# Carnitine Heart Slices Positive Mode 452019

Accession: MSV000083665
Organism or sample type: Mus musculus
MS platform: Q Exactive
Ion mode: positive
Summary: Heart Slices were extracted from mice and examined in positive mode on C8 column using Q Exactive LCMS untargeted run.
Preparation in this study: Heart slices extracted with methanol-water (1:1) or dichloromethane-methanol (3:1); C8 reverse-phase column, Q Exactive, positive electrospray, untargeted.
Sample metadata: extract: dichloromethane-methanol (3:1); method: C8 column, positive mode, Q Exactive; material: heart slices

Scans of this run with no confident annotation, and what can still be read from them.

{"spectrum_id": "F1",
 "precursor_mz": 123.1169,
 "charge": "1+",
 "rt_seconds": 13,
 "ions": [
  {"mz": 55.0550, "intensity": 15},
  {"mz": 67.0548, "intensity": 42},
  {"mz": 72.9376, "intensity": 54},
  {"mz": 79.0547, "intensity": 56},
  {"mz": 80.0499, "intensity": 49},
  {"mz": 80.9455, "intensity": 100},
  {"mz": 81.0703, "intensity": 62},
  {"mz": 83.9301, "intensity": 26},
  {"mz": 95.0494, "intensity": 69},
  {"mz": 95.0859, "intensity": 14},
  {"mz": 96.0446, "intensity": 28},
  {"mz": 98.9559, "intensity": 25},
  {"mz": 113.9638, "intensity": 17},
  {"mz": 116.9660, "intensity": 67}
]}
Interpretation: Composition C9H15+; not identified further. A better scan would help confirm this. Some main peaks are unassigned, so the spectrum may be mixed.

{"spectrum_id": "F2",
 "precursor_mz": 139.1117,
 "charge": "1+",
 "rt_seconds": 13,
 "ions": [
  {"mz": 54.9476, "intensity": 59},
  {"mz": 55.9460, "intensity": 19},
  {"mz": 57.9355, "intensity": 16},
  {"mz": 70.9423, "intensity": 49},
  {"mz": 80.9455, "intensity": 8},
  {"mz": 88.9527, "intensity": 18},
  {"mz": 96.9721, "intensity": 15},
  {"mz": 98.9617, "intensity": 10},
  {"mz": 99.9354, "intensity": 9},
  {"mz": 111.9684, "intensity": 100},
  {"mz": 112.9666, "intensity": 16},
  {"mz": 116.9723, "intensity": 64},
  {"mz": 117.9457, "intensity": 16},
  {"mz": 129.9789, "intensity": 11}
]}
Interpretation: Reads as inorganic or metal-containing ion. Estimated probability 0.80.

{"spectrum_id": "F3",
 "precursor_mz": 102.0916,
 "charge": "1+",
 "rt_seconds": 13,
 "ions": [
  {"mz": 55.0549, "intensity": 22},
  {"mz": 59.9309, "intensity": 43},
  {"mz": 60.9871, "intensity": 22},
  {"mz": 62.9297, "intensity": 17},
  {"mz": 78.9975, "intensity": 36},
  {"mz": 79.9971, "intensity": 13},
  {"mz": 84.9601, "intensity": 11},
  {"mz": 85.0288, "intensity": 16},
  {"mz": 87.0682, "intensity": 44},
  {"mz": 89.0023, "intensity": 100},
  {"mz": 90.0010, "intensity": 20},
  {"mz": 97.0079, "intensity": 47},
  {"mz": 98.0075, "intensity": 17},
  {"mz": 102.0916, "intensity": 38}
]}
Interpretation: Tentative composition C5H12NO+. May be an in-source fragment. Some main peaks are unassigned, so the spectrum may be mixed.

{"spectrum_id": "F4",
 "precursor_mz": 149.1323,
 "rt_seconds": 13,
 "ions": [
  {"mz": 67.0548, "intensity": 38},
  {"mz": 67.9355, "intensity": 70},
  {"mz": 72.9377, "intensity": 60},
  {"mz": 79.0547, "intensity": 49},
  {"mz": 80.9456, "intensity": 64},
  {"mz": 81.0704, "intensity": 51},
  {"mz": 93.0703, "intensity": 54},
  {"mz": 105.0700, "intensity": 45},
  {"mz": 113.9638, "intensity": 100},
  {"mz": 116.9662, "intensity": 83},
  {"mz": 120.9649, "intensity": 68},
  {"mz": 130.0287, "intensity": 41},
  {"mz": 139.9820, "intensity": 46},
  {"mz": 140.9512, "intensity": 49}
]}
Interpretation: Tentative composition C11H17+. Some main peaks are unassigned, so the spectrum may be mixed.

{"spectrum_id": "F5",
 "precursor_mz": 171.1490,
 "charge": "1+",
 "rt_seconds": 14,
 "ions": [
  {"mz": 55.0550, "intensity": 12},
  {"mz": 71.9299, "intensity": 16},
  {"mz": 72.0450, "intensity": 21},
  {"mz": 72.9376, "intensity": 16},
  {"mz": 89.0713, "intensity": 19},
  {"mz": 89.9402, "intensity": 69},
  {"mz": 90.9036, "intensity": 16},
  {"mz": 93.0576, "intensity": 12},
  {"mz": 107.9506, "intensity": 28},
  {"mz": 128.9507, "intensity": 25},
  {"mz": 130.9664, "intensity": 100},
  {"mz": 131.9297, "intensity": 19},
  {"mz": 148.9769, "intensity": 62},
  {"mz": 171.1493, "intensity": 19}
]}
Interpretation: Tentative composition C9H19N2O+. A better scan would help confirm this. Some main peaks are unassigned, so the spectrum may be mixed.

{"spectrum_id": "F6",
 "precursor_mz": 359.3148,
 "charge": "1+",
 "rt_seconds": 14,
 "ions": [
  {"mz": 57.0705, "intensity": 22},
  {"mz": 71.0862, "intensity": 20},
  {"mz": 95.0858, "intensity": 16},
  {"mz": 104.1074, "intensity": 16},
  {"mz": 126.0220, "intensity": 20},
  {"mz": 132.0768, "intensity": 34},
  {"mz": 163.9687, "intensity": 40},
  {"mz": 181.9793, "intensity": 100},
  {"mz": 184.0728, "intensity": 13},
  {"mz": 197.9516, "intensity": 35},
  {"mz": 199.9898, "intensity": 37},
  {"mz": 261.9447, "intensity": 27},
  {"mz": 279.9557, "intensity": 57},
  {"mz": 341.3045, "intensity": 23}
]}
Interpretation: Neutral losses: H2O to 341.3045. By mass alone: 104.1074 C5H14NO+, 95.0858 C7H11+, 71.0862 C5H11+, 57.0705 C4H9+. Often a marker: 104.1074 (choline); isomers are possible.

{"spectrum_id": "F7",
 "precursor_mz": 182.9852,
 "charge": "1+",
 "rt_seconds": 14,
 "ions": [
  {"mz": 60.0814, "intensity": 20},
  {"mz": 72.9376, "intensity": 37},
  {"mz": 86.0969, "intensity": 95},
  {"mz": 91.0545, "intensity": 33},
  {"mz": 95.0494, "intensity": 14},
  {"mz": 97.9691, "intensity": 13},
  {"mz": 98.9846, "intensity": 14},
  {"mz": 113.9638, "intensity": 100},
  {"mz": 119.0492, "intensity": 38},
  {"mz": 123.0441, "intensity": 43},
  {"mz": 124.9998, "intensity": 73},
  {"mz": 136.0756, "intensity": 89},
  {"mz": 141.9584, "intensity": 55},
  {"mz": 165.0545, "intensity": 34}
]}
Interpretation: Probably not a sample metabolite as such: iron adduct ion, FeC5H7N2O2+. Estimated probability 0.93.

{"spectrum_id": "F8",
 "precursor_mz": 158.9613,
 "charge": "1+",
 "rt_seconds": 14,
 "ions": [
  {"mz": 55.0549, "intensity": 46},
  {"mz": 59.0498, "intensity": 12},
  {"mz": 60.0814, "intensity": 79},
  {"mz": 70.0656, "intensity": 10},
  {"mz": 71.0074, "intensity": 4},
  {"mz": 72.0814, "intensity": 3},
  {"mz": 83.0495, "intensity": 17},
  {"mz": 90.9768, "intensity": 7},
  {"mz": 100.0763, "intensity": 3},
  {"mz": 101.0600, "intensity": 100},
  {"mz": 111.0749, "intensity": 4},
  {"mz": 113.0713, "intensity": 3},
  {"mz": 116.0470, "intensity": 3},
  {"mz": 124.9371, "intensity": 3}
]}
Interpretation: Reads as inorganic or metal-containing ion. A better scan would help confirm this. Estimated probability 0.78.

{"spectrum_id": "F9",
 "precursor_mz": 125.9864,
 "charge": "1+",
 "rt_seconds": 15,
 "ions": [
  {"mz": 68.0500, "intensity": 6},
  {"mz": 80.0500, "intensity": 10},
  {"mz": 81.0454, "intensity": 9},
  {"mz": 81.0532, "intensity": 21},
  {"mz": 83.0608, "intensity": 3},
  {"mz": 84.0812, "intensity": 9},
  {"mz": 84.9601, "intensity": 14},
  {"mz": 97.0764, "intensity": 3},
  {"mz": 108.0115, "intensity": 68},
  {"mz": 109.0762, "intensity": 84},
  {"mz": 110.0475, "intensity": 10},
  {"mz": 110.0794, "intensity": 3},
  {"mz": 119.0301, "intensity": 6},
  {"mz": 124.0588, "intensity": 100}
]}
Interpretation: No confident match or formula.

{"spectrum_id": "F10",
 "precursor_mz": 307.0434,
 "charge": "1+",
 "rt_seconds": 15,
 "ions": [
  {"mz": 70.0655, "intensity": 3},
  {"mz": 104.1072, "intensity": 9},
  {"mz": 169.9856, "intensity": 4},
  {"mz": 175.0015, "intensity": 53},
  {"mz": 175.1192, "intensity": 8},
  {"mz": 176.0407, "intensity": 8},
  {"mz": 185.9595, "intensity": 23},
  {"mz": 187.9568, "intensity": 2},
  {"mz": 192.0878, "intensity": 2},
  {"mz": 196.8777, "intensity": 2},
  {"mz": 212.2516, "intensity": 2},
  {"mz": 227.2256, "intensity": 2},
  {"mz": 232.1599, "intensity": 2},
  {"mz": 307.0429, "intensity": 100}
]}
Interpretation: Likely Inosine, O=c1nc[nH]c2c1ncn2C1OC(CO)C(O)C1O (C10H12N4O5, [M+K]+). Class: Purine nucleosides. This ion alone may not settle the call. Estimated probability 0.79.
Fragment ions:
70.0655 C4H8N+
169.9856 C4H5KNO4+ loss of C6H7N3O
175.0015 C5H4KN4O+ loss of C5H8O4
307.0429 C10H12KN4O5+ precursor

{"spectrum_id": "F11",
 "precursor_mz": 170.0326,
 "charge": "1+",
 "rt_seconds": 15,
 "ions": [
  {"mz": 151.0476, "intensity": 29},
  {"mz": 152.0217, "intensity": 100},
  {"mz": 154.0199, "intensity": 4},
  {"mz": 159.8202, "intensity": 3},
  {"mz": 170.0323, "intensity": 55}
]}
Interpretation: Likely Creatine, CN(CC(=O)O)C(=N)N (C4H9N3O2, [M+K]+). Class: Carboxylic acids and derivatives. This ion alone may not settle the call. Estimated probability 0.75.
Fragment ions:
152.0217 C4H7KN3O+ loss of H2O
170.0323 C4H9KN3O2+ precursor

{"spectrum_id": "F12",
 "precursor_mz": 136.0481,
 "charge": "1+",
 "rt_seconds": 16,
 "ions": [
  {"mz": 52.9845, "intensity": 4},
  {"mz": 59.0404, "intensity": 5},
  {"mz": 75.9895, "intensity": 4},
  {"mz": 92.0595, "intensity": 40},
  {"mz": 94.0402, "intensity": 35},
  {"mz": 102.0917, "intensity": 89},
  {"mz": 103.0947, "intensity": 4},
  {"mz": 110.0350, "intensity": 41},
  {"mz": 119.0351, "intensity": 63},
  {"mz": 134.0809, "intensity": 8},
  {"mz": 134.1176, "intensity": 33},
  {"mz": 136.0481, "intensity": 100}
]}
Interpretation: Neutral losses: CO2 to 92.0595. By mass alone: 94.0402 C4H4N3+.

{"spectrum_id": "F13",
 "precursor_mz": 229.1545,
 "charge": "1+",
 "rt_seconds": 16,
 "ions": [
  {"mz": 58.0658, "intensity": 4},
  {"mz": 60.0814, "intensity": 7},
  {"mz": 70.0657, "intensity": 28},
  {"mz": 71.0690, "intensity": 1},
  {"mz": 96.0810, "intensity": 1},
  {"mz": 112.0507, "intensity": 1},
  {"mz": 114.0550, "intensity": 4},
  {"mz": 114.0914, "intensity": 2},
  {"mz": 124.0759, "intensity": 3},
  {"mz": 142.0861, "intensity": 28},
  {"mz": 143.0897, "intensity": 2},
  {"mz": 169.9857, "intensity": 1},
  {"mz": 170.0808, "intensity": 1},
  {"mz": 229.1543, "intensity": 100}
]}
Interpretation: Likely Tmap, CC(C(=O)N1CCCC1C(=O)[O-])[N+](C)(C)C (C11H21N2O3, [M]+). Class: Carboxylic acids and derivatives. Estimated probability 0.70.
Fragment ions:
58.0658 C3H8N+ loss of C8H13NO3
60.0814 C3H10N+ protonated trimethylamine
70.0657 C4H8N+ pyrrolinium (proline/pyrrolidine immonium)
114.0550 C5H8NO2+ loss of C6H13NO
114.0914 C6H12NO+ loss of C5H9NO2
124.0759 C7H10NO+ loss of C4H11NO2
142.0861 C7H12NO2+ loss of C4H9NO
229.1543 C11H21N2O3+ precursor
Ranked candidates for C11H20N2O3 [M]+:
Tmap, CC(C(=O)N1CCCC1C(=O)[O-])[N+](C)(C)C (0.70)
something else (0.30)

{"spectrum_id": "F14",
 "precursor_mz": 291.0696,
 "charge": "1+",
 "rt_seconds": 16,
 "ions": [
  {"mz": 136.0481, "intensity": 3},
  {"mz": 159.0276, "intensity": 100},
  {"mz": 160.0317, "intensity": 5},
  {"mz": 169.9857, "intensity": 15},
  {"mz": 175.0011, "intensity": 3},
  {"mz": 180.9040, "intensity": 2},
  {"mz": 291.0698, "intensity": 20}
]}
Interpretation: Likely Inosine, O=c1nc[nH]c2c1ncn2C1OC(CO)C(O)C1O (C10H12N4O5, [M+Na]+). Class: Purine nucleosides. Estimated probability 0.74.
Fragment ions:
159.0276 C5H4N4NaO+ loss of C5H8O4
291.0698 C10H12N4NaO5+ precursor
Ranked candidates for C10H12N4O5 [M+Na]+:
Inosine, O=c1nc[nH]c2c1ncn2C1OC(CO)C(O)C1O (0.74)
Allopurinol riboside, OCC1OC(n2ncc3c(O)ncnc32)C(O)C1O (0.04)
something else (0.22)

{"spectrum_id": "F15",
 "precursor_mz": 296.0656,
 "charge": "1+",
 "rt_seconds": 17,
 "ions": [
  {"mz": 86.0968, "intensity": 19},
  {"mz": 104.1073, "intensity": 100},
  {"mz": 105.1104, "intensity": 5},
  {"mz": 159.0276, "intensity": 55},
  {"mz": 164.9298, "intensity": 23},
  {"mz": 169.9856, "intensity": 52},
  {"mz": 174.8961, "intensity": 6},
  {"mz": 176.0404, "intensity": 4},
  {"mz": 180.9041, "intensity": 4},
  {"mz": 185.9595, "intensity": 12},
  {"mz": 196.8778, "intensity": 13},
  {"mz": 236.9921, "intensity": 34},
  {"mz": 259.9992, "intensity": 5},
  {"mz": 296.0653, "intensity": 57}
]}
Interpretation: Likely Glycero-3-phosphocholine, C[N+](C)(C)CCOP(=O)([O-])OCC(O)CO (C8H20NO6P, [M+K]+).
